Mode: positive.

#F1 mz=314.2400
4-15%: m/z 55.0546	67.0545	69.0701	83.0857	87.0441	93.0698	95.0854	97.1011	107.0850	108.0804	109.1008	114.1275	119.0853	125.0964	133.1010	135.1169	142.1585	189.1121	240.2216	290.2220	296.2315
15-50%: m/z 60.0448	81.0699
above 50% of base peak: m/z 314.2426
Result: Tentative composition C18H33O4+. The selected precursor is its M+1 isotope peak. RT 268 s.

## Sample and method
Sample origin: Mus musculus
Acquired on: Q Exactive
Preparation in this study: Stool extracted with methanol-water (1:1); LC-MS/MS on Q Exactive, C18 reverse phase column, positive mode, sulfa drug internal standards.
Run details: strain: C57BL/6N; sleep: ad libitum; extract: methanol-water (1:1); material: stool; latitude and longitude as deposited: 42.06 N, 87.67 W; time: surgery; treatment: BBS (control); method: C18 reverse phase, positive mode, Q Exactive
Study: ONR Primary - Stool
